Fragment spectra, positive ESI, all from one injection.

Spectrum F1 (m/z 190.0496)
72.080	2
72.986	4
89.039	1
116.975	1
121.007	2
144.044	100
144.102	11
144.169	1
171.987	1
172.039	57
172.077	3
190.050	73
[M+H]+ of C10H7NO3, probably Kynurenic acid, O=C(O)c1cc(=O)c2ccccc2[nH]1. (p = 0.78). Eluted at 1.1 min.
Assigned peaks: m/z 190.050 C10H8NO3+ (precursor) | m/z 172.039 C10H6NO2+ | m/z 144.044 C9H6NO+
Structure candidates for C10H7NO3 [M+H]+, most likely first: 78% Kynurenic acid, O=C(O)c1cc(=O)c2ccccc2[nH]1 | 4% 8-hydroxy-2-quinolinecarboxylic acid, O=C(O)c1ccc2cccc(O)c2n1 | 18% other

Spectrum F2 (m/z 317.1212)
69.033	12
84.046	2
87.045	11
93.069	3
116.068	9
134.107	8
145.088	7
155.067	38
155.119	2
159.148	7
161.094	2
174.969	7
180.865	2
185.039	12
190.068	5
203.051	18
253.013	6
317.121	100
Likely formula C12H22O8 ([M+Na]+, ion C12H22NaO8+). This scan alone may not settle the call. (p = 0.74). Eluted at 1.0 min.
Assigned peaks: m/z 317.121 C12H22NaO8+ (precursor) | m/z 203.051 C6H12NaO6+ | m/z 161.094 C9H14NaO+ | m/z 155.067 C6H12NaO3+ | m/z 93.069 C7H9+ | m/z 69.033 C4H5O+

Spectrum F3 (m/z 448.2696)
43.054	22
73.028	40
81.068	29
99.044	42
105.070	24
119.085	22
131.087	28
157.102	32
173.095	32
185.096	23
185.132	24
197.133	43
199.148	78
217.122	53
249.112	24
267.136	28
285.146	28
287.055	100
Tentative composition C25H38NO6+. This scan alone may not settle the call. (p = 0.76). Eluted at 1.5 min.
Assigned peaks: m/z 285.146 C18H21O3+ | m/z 249.112 C14H17O4+ | m/z 217.122 C14H17O2+ | m/z 199.148 C15H19+ | m/z 185.132 C14H17+ | m/z 185.096 C13H13O+ | m/z 173.095 C12H13O+ | m/z 119.085 C9H11+ | m/z 105.070 C8H9+ | m/z 99.044 C5H7O2+ | m/z 73.028 C3H5O2+ | m/z 43.054 C3H7+

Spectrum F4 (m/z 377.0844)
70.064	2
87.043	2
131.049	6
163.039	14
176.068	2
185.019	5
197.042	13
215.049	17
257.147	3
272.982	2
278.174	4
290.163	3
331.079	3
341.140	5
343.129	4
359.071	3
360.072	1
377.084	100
The ion is C16H18NaO9+. (p = 0.99). Eluted at 1.0 min.
Assigned peaks: m/z 377.084 C16H18NaO9+ (precursor) | m/z 359.071 C16H16NaO8+ | m/z 331.079 C15H16NaO7+ | m/z 197.042 C7H10NaO5+ | m/z 185.019 C9H6NaO3+ | m/z 163.039 C9H7O3+ | m/z 131.049 C9H7O+ | m/z 87.043 C4H7O2+

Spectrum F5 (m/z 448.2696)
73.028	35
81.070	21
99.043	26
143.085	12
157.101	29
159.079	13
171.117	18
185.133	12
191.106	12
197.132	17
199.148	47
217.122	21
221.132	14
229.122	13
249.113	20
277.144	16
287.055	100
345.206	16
Tentative composition C25H38NO6+. This scan alone may not settle the call. (p = 0.75). Eluted at 1.5 min.
Assigned peaks: m/z 345.206 C21H29O4+ | m/z 277.144 C16H21O4+ | m/z 229.122 C15H17O2+ | m/z 221.132 C17H17+ | m/z 217.122 C14H17O2+ | m/z 199.148 C15H19+ | m/z 197.132 C15H17+ | m/z 191.106 C12H15O2+ | m/z 185.133 C14H17+ | m/z 171.117 C13H15+ | m/z 159.079 C11H11O+ | m/z 157.101 C12H13+ | m/z 143.085 C11H11+ | m/z 99.043 C5H7O2+ | m/z 81.070 C6H9+ | m/z 73.028 C3H5O2+

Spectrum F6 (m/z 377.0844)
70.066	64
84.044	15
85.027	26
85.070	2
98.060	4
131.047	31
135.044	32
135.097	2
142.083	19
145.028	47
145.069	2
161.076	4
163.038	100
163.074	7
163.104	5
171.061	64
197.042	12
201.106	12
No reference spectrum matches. No formula scored well. Small ions: 84.044 C4H6NO+, 70.066 C4H8N+. Often a marker: 84.044 (glutamate or glutamine fragment), 70.066 (proline immonium); isomers are possible. Eluted at 1.0 min.

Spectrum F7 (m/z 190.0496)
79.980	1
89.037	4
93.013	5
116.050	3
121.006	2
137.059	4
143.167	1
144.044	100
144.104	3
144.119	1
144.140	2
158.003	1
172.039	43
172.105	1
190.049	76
[M+H]+ of C10H7NO3, probably Kynurenic acid, O=C(O)c1cc(=O)c2ccccc2[nH]1. (p = 0.78). Eluted at 1.0 min.
Assigned peaks: m/z 190.049 C10H8NO3+ (precursor) | m/z 172.039 C10H6NO2+ | m/z 144.044 C9H6NO+
Structure candidates for C10H7NO3 [M+H]+, most likely first: 78% Kynurenic acid, O=C(O)c1cc(=O)c2ccccc2[nH]1 | 4% 8-hydroxy-2-quinolinecarboxylic acid, O=C(O)c1ccc2cccc(O)c2n1 | 18% other

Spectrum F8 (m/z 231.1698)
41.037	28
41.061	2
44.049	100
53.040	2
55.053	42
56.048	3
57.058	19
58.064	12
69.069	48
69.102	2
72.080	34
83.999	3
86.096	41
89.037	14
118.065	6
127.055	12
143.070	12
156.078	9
Likely formula C11H22N2O3 ([M+H]+, ion C11H23N2O3+). Likely class: Carboxylic acids and derivatives. (p = 0.97). Eluted at 1.2 min.
Assigned peaks: m/z 143.070 C7H11O3+ | m/z 118.065 C8H8N+ | m/z 86.096 C5H12N+ | m/z 72.080 C4H10N+ | m/z 69.069 C5H9+ | m/z 58.064 C3H8N+ | m/z 55.053 C4H7+ | m/z 44.049 C2H6N+ | m/z 41.037 C3H5+
Structure candidates for C11H22N2O3 [M+H]+, most likely first: 30% H-Ile-Val-OH, CCC(C)C(N)C(=O)NC(C(=O)O)C(C)C | 70% other

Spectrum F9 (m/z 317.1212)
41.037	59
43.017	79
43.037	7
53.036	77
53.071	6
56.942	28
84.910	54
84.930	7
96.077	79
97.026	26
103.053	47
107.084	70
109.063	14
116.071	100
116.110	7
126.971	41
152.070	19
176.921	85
Tentative composition C12H22NaO8+. This scan alone may not settle the call. Much of the strong signal is not assigned to this ion. Eluted at 0.9 min.

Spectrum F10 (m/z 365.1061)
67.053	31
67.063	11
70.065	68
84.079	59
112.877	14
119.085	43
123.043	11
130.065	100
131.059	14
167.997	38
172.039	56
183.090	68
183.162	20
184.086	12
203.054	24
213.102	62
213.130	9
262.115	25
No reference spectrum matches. No formula scored well. Losses from the precursor: C6H10O5 to 203.054. Small ions: 130.065 C9H8N+, 119.085 C9H11+, 70.065 C4H8N+, 67.053 C5H7+. Often a marker: 130.065 (indole methylene), 70.065 (proline immonium); isomers are possible. Eluted at 0.8 min.

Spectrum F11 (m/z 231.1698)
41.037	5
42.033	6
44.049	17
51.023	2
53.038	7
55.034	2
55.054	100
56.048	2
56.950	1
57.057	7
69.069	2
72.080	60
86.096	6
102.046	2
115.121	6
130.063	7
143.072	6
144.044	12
[M+H]+ of C11H22N2O3; a weak lead is Valylleucine, CC(C)CC(NC(=O)C(N)C(C)C)C(=O)O or something close to it. Likely class: Carboxylic acids and derivatives. (p = 0.58). Eluted at 1.2 min.
Assigned peaks: m/z 86.096 C5H12N+ | m/z 72.080 C4H10N+ | m/z 55.054 C4H7+ | m/z 53.038 C4H5+ | m/z 44.049 C2H6N+ | m/z 42.033 C2H4N+
Structure candidates for C11H22N2O3 [M+H]+, most likely first: 58% Valylleucine, CC(C)CC(NC(=O)C(N)C(C)C)C(=O)O | 4% ValylIsoleucine, CCC(C)C(NC(=O)C(N)C(C)C)C(=O)O | 38% other

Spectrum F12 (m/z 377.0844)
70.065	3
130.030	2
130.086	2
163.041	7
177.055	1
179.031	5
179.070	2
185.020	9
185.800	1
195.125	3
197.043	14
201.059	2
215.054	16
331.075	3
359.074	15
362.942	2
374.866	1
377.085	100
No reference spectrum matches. No formula scored well. Losses from the precursor: H2O to 359.074. Small ions: 70.065 C4H8N+. Often a marker: 70.065 (proline immonium); isomers are possible. Eluted at 1.1 min.

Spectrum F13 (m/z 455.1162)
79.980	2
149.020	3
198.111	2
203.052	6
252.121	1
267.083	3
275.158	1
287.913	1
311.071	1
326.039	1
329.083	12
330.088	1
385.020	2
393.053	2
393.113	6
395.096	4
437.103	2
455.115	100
Likely Licoagroside B, Cc1occc(=O)c1OC1OC(COC(=O)CC(C)(O)CC(=O)O)C(O)C(O)C1O or a close isomer (C18H24O12, [M+Na]+). Likely class: Saccharolipids. (p = 0.74). Eluted at 1.2 min.
Assigned peaks: m/z 455.115 C18H24NaO12+ (precursor) | m/z 437.103 C18H22NaO11+ | m/z 393.113 C17H22NaO9+ | m/z 311.071 C12H16NaO8+ | m/z 267.083 C11H16NaO6+ | m/z 203.052 C6H12NaO6+ | m/z 149.020 C6H6NaO3+
Structure candidates for C18H24O12 [M+Na]+, most likely first: 74% Licoagroside B, Cc1occc(=O)c1OC1OC(COC(=O)CC(C)(O)CC(=O)O)C(O)C(O)C1O | 26% other

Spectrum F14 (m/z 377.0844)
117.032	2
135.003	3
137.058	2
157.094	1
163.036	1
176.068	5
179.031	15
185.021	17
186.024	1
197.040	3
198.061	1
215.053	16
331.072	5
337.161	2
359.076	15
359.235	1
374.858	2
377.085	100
Tentatively Chlorogenic Acid, O=C(C=Cc1ccc(O)c(O)c1)OC1CC(O)(C(=O)O)CC(O)C1O (C16H18O9, [M+Na]+). Likely class: Organooxygen compounds. (p = 0.58). Eluted at 1.2 min.
Assigned peaks: m/z 377.085 C16H18NaO9+ (precursor) | m/z 197.040 C7H10NaO5+ | m/z 179.031 C7H8NaO4+ | m/z 163.036 C7H8NaO3+ | m/z 137.058 C8H9O2+
Structure candidates for C16H18O9 [M+Na]+, most likely first: 58% Chlorogenic Acid, O=C(C=Cc1ccc(O)c(O)c1)OC1CC(O)(C(=O)O)CC(O)C1O | 9% Cryptochlorogenic acid, O=C(C=Cc1ccc(O)c(O)c1)OC1C(O)CC(O)(C(=O)O)CC1O | 5% 1-Caffeoylquinic acid, O=C(C=Cc1ccc(O)c(O)c1)OC1(C(=O)O)CC(O)C(O)C(O)C1 | 3% O=C(C=Cc1cc(O)cc(O)c1)OC1CC(O)(C(=O)O)CC(O)C1O | 25% other

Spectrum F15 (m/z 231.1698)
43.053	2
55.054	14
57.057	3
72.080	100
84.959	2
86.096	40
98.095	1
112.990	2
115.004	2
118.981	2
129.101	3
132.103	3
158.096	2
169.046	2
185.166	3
[M+H]+ of C11H22N2O3; a weak lead is Valylleucine, CC(C)CC(NC(=O)C(N)C(C)C)C(=O)O or something close to it. Likely class: Carboxylic acids and derivatives. (p = 0.58). Eluted at 1.3 min.
Assigned peaks: m/z 86.096 C5H12N+ | m/z 72.080 C4H10N+ | m/z 55.054 C4H7+
Structure candidates for C11H22N2O3 [M+H]+, most likely first: 58% Valylleucine, CC(C)CC(NC(=O)C(N)C(C)C)C(=O)O | 4% ValylIsoleucine, CCC(C)C(NC(=O)C(N)C(C)C)C(=O)O | 38% other

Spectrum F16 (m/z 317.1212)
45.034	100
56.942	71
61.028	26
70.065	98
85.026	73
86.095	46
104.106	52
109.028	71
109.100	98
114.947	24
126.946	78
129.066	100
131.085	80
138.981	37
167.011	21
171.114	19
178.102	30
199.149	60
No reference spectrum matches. No formula scored well. Small ions: 131.085 C10H11+, 109.100 C8H13+, 109.028 C6H5O2+, 104.106 C5H14NO+, 86.095 C5H12N+, 70.065 C4H8N+, 61.028 C2H5O2+, 45.034 C2H5O+. Often a marker: 104.106 (choline), 86.095 (leucine or isoleucine immonium), 70.065 (proline immonium); isomers are possible. Eluted at 1.0 min.

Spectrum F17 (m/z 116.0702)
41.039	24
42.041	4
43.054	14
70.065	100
[M+H]+ of C5H9NO2, probably Proline, O=C(O)C1CCCN1. Likely class: Carboxylic acids and derivatives. (p = 0.80). Eluted at 1.3 min.
Assigned peaks: m/z 70.065 C4H8N+ pyrrolinium (proline/pyrrolidine immonium) | m/z 43.054 C3H7+ | m/z 41.039 C3H5+
Structure candidates for C5H9NO2 [M+H]+, most likely first: 80% Proline, O=C(O)C1CCCN1 | 20% other

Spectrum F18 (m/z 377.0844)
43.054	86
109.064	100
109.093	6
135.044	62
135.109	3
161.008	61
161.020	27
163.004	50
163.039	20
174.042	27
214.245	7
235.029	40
[M+Na]+ of C16H18O9; a weak lead is Chlorogenic Acid, O=C(C=Cc1ccc(O)c(O)c1)OC1CC(O)(C(=O)O)CC(O)C1O or something close to it. This scan alone may not settle the call. (p = 0.50). Eluted at 1.2 min.
Assigned peaks: m/z 163.039 C9H7O3+ | m/z 161.020 C7H6NaO3+ | m/z 161.008 C5H5O6+ | m/z 135.044 C8H7O2+ | m/z 109.064 C7H9O+ | m/z 43.054 C3H7+
Structure candidates for C16H18O9 [M+Na]+, most likely first: 18% Chlorogenic Acid, O=C(C=Cc1ccc(O)c(O)c1)OC1CC(O)(C(=O)O)CC(O)C1O | 4% O=C(C=Cc1cc(O)cc(O)c1)OC1CC(O)(C(=O)O)CC(O)C1O | 3% O=C(C=Cc1ccc(O)c(O)c1)OC1CC(O)CC(O)(C(=O)O)C1O | 3% 1-Caffeoylquinic acid, O=C(C=Cc1ccc(O)c(O)c1)OC1(C(=O)O)CC(O)C(O)C(O)C1 | 72% other

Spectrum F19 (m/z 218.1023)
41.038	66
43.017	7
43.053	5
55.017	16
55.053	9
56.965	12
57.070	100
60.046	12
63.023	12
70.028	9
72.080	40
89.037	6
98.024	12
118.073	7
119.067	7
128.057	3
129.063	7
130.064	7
Likely formula C9H15NO5 ([M+H]+, ion C9H16NO5+). Likely class: Carboxylic acids and derivatives. This scan alone may not settle the call. (p = 0.92). Eluted at 1.0 min.
Assigned peaks: m/z 98.024 C4H4NO2+ | m/z 89.037 C7H5+ | m/z 72.080 C4H10N+ | m/z 70.028 C3H4NO+ | m/z 63.023 C5H3+ | m/z 57.070 C4H9+ | m/z 55.017 C3H3O+ | m/z 43.053 C3H7+ | m/z 43.017 C2H3O+ | m/z 41.038 C3H5+
Structure candidates for C9H15NO5 [M+H]+, most likely first: 10% 2-(3-methylbutanoylamino)butanedioic acid, CC(C)CC(=O)NC(CC(=O)O)C(=O)O | 10% 2-(2,2-dimethylpropanoylamino)butanedioic acid, CC(C)(C)C(=O)NC(CC(=O)O)C(=O)O | 4% 2-(pentanoylamino)butanedioic acid, CCCCC(=O)NC(CC(=O)O)C(=O)O (in silico) | 76% other

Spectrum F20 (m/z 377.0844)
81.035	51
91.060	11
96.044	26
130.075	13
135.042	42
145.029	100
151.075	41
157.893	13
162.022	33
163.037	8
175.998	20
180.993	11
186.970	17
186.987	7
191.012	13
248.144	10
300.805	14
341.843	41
Tentative composition C16H18NaO9+. This scan alone may not settle the call. Eluted at 0.9 min.

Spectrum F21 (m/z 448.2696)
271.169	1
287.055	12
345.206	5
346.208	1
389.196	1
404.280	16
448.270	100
Tentative composition C25H38NO6+. This scan alone may not settle the call. (p = 0.76). Eluted at 1.5 min.
Assigned peaks: m/z 448.270 C25H38NO6+ (precursor) | m/z 404.280 C24H38NO4+ | m/z 389.196 C22H29O6+ | m/z 345.206 C21H29O4+

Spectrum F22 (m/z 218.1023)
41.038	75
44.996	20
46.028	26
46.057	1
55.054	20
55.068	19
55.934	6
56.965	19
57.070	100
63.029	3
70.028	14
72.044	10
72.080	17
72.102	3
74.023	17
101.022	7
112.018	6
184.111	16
Likely formula C9H15NO5 ([M+H]+, ion C9H16NO5+). Likely class: Carboxylic acids and derivatives. This scan alone may not settle the call. (p = 0.92). Eluted at 0.9 min.
Assigned peaks: m/z 101.022 C4H5O3+ | m/z 74.023 C2H4NO2+ | m/z 72.080 C4H10N+ | m/z 72.044 C3H6NO+ | m/z 70.028 C3H4NO+ | m/z 57.070 C4H9+ | m/z 55.054 C4H7+ | m/z 46.028 CH4NO+ | m/z 44.996 CHO2+ | m/z 41.038 C3H5+
Structure candidates for C9H15NO5 [M+H]+, most likely first: 10% 2-(3-methylbutanoylamino)butanedioic acid, CC(C)CC(=O)NC(CC(=O)O)C(=O)O | 10% 2-(2,2-dimethylpropanoylamino)butanedioic acid, CC(C)(C)C(=O)NC(CC(=O)O)C(=O)O | 4% 2-(pentanoylamino)butanedioic acid, CCCCC(=O)NC(CC(=O)O)C(=O)O (in silico) | 76% other

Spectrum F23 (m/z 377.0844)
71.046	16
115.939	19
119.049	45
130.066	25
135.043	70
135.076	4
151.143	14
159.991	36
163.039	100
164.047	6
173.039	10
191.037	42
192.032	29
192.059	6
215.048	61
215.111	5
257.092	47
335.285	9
The ion is C16H18NaO9+. Eluted at 1.1 min.

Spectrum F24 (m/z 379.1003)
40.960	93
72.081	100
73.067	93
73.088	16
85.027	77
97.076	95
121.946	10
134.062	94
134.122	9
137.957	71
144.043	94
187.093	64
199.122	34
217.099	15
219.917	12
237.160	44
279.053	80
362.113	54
Tentative composition C16H20NaO9+. This scan alone may not settle the call. Much of the strong signal is not assigned to this ion. Eluted at 1.3 min.

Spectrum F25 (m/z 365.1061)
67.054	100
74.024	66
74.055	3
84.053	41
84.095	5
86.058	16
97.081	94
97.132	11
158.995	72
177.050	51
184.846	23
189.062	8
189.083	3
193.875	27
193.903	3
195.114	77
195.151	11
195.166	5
Tentative composition C12H22NaO11+. This scan alone may not settle the call. Much of the strong signal is not assigned to this ion. Eluted at 0.8 min.

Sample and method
Organism or sample type: Thapsia garganica
Preparation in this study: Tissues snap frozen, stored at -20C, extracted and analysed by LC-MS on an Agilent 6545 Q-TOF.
Study: Thapsia Chemical Defense
MassIVE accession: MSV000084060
